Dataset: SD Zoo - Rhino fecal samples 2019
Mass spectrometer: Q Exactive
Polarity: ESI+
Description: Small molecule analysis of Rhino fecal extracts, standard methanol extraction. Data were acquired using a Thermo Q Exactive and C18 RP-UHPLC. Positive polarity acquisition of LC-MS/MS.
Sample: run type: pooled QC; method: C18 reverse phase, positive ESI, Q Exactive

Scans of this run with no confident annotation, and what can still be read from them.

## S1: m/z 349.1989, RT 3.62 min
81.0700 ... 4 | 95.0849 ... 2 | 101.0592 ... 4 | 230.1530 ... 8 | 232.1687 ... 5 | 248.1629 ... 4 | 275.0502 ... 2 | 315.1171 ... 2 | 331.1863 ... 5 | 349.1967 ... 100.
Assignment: Ion formula C18H30NaO5+; adduct and structure open. Another ion of the same compound would help confirm this.

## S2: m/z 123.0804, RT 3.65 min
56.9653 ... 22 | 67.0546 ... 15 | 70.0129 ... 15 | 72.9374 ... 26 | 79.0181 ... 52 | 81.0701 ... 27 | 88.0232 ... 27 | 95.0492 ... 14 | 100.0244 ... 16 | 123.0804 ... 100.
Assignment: Ion C8H11O+, likely [M+H]+ of C8H10O; structure open.

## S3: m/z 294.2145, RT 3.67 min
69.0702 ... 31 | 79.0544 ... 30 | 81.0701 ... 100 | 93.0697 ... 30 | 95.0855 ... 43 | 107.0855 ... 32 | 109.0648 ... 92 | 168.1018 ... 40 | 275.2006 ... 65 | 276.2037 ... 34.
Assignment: Ion formula C18H29O3+; adduct and structure open. What was isolated is the M+1 isotope of that ion. (p = 0.96)

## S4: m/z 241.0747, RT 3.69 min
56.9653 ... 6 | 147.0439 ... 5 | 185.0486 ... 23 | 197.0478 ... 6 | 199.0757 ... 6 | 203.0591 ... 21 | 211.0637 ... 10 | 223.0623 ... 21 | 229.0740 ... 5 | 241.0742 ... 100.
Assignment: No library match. Formula: undetermined. Precursor loses CH2O to 211.0637.

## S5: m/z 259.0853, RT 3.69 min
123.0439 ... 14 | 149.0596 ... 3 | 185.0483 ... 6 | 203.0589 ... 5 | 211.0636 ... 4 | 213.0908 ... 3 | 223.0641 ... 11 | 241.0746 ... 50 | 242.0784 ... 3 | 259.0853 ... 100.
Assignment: Reads as metal adduct ion. (p = 0.90)

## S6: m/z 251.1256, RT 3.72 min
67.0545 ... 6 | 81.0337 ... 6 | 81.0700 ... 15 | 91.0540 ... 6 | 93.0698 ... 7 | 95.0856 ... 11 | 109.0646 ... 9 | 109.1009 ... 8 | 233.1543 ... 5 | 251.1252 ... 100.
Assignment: Ion C12H20NaO4+, likely [M+Na]+ of C12H20O4; structure open. (p = 0.75).
Peaks: 67.0545 C5H7+ loss of C7H13NaO4; 81.0337 C5H5O+ loss of C7H15NaO3; 81.0700 C6H9+ loss of C6H11NaO4; 91.0540 C7H7+ loss of C5H13NaO4; 93.0698 C7H9+ loss of C5H11NaO4; 95.0856 C7H11+ loss of C5H9NaO4; 109.0646 C7H9O+ loss of C5H11NaO3; 109.1009 C8H13+ loss of C4H7NaO4; 251.1252 C12H20NaO4+ precursor

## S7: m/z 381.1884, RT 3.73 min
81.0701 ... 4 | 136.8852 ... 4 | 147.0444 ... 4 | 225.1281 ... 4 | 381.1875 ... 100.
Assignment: Ion formula probably C18H30NaO7+. This scan alone may not settle the call. (p = 0.89).
Peaks: 81.0701 C6H9+; 147.0444 C9H7O2+; 225.1281 C16H17O+ loss of C2H13NaO6; 381.1875 C18H30NaO7+ precursor

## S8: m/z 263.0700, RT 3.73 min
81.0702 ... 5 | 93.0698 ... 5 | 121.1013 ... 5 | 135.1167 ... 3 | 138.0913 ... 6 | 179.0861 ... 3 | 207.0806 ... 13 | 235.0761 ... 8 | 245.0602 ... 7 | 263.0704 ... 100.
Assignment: Ion formula probably C17H11O3+. This scan alone may not settle the call.

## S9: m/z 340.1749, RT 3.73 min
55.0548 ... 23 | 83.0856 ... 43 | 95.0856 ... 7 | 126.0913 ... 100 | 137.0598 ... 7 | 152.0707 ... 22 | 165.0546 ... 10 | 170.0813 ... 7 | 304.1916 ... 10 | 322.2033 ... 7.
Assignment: Ion formula probably C17H26NO6+. (p = 0.86).
Peaks: 55.0548 C4H7+; 83.0856 C6H11+; 95.0856 C7H11+; 126.0913 C7H12NO+; 137.0598 C8H9O2+; 152.0707 C8H10NO2+ loss of C9H16O4; 165.0546 C9H9O3+ loss of C8H17NO3; 170.0813 C8H12NO3+ loss of C9H14O3

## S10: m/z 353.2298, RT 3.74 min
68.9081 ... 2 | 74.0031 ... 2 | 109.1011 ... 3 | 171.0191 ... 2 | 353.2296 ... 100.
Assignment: Ion formula probably C18H34NaO5+. This scan alone may not settle the call.

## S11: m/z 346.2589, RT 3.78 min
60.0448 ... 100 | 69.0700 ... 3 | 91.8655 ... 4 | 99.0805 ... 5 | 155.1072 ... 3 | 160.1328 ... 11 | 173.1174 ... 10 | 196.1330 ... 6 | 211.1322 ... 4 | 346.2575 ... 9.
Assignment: Ion formula probably C18H36NO5+. This scan alone may not settle the call. (p = 0.75).
Peaks: 60.0448 C2H6NO+; 99.0805 C6H11O+; 160.1328 C8H18NO2+ loss of C10H18O3; 173.1174 C9H17O3+ loss of C9H19NO2; 346.2575 C18H36NO5+ precursor

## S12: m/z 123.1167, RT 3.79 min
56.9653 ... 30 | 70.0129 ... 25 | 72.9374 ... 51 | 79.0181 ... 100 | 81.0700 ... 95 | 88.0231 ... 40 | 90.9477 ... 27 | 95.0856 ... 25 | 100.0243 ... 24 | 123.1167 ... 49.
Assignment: Ion formula C9H15+; adduct and structure open.

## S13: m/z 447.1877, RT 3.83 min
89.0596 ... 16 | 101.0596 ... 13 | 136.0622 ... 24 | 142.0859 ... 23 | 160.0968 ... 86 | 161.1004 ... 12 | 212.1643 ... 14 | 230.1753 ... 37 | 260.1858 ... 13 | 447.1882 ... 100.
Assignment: Ion formula probably C24H28N2NaO5+. This scan alone may not settle the call. (p = 0.67).
Peaks: 101.0596 C5H9O2+; 136.0622 C7H8N2O+•; 142.0859 C7H12NO2+; 160.0968 C7H14NO3+; 212.1643 C12H22NO2+; 447.1882 C24H28N2NaO5+ precursor

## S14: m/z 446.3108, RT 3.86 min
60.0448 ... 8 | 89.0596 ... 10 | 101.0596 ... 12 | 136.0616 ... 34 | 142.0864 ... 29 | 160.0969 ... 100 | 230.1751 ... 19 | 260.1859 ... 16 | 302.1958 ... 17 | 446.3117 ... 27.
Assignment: Ion formula probably C23H44NO7+. (p = 0.54).
Ranked candidates for C23H43NO7 [M+H]+: CCC1CCC(C)C(OC2C(C)CC(C)C(OC3OCC(C)(O)C(NC)C3O)C2O)O1 0.33; none of these 0.67
Peaks: 60.0448 C2H6NO+; 89.0596 C4H9O2+; 101.0596 C5H9O2+; 142.0864 C7H12NO2+; 160.0969 C7H14NO3+; 230.1751 C12H24NO3+; 260.1859 C13H26NO4+ loss of C10H18O3; 302.1958 C15H28NO5+ loss of C8H16O2; 446.3117 C23H44NO7+ precursor

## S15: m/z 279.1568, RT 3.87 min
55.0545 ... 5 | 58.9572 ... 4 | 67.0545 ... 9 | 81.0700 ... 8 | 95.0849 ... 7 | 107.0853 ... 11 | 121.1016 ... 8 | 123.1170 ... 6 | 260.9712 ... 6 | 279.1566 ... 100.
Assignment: Ion formula probably C14H24NaO4+. This scan alone may not settle the call. (p = 0.68).
Peaks: 55.0545 C4H7+; 67.0545 C5H7+; 81.0700 C6H9+ loss of C8H15NaO4; 95.0849 C7H11+ loss of C7H13NaO4; 107.0853 C8H11+ loss of C6H13NaO4; 121.1016 C9H13+ loss of C5H11NaO4; 123.1170 C9H15+ loss of C5H9NaO4; 279.1566 C14H24NaO4+ precursor

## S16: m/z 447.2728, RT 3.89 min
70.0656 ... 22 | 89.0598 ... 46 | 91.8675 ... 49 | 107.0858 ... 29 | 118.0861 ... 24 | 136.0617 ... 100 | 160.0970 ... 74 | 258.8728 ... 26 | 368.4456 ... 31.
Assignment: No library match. Formula: undetermined. Fragments with one fitting formula: 160.0970 C7H14NO3+, 136.0617 C5H6N5+, 118.0861 C5H12NO2+, 107.0858 C8H11+, 89.0598 C4H9O2+.

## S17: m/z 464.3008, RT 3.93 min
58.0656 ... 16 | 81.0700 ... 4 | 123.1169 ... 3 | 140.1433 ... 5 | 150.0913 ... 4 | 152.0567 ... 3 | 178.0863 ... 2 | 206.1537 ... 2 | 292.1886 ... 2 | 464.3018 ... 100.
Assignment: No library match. Formula candidates: C26H42NO6+ 0.85. Top candidate: [M+H]+ of C26H41NO6. Under C26H42NO6+: fragment formulas: 206.1537 C13H20NO+, 178.0863 C10H12NO2+, 150.0913 C9H12NO+, 140.1433 C9H18N+, 123.1169 C9H15+, 81.0700 C6H9+, 58.0656 C3H8N+.

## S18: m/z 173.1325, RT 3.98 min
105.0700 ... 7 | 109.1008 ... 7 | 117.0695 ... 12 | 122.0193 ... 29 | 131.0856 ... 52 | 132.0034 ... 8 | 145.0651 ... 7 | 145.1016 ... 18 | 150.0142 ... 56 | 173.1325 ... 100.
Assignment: Ion formula C13H17+; adduct and structure open.

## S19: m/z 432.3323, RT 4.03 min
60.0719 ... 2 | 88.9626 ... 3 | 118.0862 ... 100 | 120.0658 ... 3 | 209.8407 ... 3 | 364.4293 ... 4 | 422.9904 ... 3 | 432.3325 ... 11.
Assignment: Ion formula probably C23H46NO6+. Another ion of the same compound would help confirm this. (p = 0.62).
Peaks: 118.0862 C5H12NO2+; 432.3325 C23H46NO6+ precursor

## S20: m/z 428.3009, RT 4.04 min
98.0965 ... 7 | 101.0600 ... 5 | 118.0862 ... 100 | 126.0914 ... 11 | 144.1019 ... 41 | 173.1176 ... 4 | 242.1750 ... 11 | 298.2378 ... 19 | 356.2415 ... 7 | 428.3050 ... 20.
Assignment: Ion formula probably C23H42NO6+. This scan alone may not settle the call. (p = 0.77).
Peaks: 98.0965 C6H12N+; 101.0600 C5H9O2+; 118.0862 C5H12NO2+; 126.0914 C7H12NO+; 144.1019 C7H14NO2+; 242.1750 C13H24NO3+ loss of C10H18O3; 298.2378 C17H32NO3+ loss of C6H10O3; 428.3050 C23H42NO6+ precursor

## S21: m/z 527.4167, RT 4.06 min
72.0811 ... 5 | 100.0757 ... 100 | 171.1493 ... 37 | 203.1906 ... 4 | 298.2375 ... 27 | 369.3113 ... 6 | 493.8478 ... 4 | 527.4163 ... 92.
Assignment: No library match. Formula candidates: C28H55N4O5+ 0.69. Top candidate: [M+H]+ of C28H54N4O5. Under C28H55N4O5+: fragment formulas: 369.3113 C21H41N2O3+, 298.2375 C17H32NO3+, 171.1493 C9H19N2O+, 100.0757 C5H10NO+, 72.0811 C4H10N+.

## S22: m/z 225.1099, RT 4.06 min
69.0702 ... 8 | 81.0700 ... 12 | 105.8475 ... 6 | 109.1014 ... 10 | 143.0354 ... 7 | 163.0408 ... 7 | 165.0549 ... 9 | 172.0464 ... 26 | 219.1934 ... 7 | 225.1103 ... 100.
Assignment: Ion formula C10H18NaO4+; adduct and structure open. Another ion of the same compound would help confirm this.

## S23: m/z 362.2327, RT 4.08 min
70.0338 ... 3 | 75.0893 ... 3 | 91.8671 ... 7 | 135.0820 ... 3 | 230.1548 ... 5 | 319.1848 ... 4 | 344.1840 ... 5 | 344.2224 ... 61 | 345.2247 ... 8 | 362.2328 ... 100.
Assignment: Ion formula C21H32NO4+; adduct and structure open. This scan alone may not settle the call. (p = 0.91).
Peaks: 230.1548 C15H20NO+ loss of C6H12O3; 344.2224 C21H30NO3+ loss of H2O; 362.2328 C21H32NO4+ precursor

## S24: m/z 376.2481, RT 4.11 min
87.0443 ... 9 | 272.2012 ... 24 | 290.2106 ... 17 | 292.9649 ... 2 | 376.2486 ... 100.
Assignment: Ion formula probably C22H34NO4+. (p = 0.70).
Peaks: 87.0443 C4H7O2+; 272.2012 C18H26NO+ loss of C4H8O3; 290.2106 C18H28NO2+ loss of C4H6O2; 376.2486 C22H34NO4+ precursor

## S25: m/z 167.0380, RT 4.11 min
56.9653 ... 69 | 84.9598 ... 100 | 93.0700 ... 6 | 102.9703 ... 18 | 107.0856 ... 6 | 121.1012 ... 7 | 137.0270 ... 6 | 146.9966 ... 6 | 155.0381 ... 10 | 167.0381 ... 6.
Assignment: Likely calcium adduct ion: CaC7H11O2+. (p = 0.51)

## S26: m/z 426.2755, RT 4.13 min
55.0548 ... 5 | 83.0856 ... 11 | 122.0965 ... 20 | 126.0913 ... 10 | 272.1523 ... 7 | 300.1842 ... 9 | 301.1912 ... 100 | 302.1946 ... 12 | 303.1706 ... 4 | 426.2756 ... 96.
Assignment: Ion formula probably C25H36N3O3+. (p = 0.69).
Peaks: 55.0548 C4H7+; 83.0856 C6H11+; 122.0965 C8H12N+; 126.0913 C7H12NO+; 301.1912 C18H25N2O2+ loss of C7H11NO; 426.2756 C25H36N3O3+ precursor

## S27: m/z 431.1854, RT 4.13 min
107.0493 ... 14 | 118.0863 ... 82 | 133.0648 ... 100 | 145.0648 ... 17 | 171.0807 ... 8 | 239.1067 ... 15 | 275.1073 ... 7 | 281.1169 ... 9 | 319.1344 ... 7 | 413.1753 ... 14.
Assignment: Ion formula C27H27O5+; adduct and structure open. This scan alone may not settle the call. (p = 0.92).
Peaks: 107.0493 C7H7O+; 133.0648 C9H9O+; 145.0648 C10H9O+; 171.0807 C12H11O+; 239.1067 C16H15O2+ loss of C11H12O3; 275.1073 C19H15O2+ loss of C8H12O3; 281.1169 C18H17O3+ loss of C9H10O2; 413.1753 C27H25O4+ loss of H2O

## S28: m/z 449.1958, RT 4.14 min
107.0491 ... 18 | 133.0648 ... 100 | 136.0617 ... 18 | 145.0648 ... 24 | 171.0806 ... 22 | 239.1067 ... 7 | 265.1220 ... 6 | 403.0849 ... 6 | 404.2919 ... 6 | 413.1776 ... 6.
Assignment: Ion C27H29O6+, likely [M+H]+ of C27H28O6; structure open. (p = 0.88).
Peaks: 107.0491 C7H7O+; 133.0648 C9H9O+; 145.0648 C10H9O+; 171.0806 C12H11O+; 239.1067 C16H15O2+; 265.1220 C18H17O2+ loss of C9H12O4

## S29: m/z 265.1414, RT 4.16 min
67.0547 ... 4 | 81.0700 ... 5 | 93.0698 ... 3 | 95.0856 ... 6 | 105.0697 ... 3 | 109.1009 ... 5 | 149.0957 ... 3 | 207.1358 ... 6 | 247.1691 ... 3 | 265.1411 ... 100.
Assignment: Ion formula probably C13H22NaO4+. This scan alone may not settle the call. (p = 0.71).
Ranked candidates for C13H22O4 [M+Na]+: methyl 2-acetyloxy-1-butylcyclopentane-1-carboxylate, CCCCC1(C(=O)OC)CCCC1OC(C)=O 0.09; COC(=O)C1(CC(C)C)CCCC1OC(C)=O 0.03; none of these 0.88
Peaks: 67.0547 C5H7+ loss of C8H15NaO4; 81.0700 C6H9+ loss of C7H13NaO4; 93.0698 C7H9+ loss of C6H13NaO4; 95.0856 C7H11+ loss of C6H11NaO4; 105.0697 C8H9+ loss of C5H13NaO4; 109.1009 C8H13+ loss of C5H9NaO4; 149.0957 C10H13O+ loss of C3H9NaO3; 207.1358 C11H20NaO2+ loss of C2H2O2; 265.1411 C13H22NaO4+ precursor

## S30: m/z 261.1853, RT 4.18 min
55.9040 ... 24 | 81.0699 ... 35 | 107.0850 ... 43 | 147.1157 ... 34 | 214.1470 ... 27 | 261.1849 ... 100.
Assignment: Ion formula C17H25O2+; adduct and structure open. This scan alone may not settle the call.

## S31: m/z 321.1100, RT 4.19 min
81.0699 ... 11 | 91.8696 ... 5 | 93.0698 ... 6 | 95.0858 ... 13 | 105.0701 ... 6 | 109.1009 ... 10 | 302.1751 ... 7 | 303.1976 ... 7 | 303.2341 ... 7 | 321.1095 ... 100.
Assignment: Ion formula probably C18H18NaO4+. This scan alone may not settle the call. (p = 0.80).
Peaks: 81.0699 C6H9+; 93.0698 C7H9+; 95.0858 C7H11+; 105.0701 C8H9+; 109.1009 C8H13+; 321.1095 C18H18NaO4+ precursor

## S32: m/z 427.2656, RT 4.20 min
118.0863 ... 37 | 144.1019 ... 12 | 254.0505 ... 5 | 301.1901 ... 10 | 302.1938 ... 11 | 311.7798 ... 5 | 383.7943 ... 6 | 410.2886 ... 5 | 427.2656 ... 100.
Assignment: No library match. Formula: undetermined. Fragments with one fitting formula: 144.1019 C7H14NO2+, 118.0863 C5H12NO2+.

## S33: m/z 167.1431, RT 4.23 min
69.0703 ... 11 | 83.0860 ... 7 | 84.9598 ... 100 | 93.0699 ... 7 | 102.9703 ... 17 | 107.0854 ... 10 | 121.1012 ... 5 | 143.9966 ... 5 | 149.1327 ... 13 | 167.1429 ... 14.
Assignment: Ion formula C11H19O+; adduct and structure open. Much of the strong signal is not assigned to this ion.

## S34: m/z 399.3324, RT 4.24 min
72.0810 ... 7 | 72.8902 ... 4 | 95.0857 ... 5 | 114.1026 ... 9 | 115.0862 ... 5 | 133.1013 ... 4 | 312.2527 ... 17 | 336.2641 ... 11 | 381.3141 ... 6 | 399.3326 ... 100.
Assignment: Ion C21H43N4O3+, likely [M+H]+ of C21H42N4O3; structure open. This scan alone may not settle the call. (p = 0.83).
Peaks: 72.0810 C4H10N+; 95.0857 C7H11+; 114.1026 C5H12N3+; 115.0862 C5H11N2O+; 133.1013 C10H13+; 312.2527 C18H34NO3+ loss of C3H9N3; 336.2641 C19H34N3O2+ loss of C2H9NO; 399.3326 C21H43N4O3+ precursor
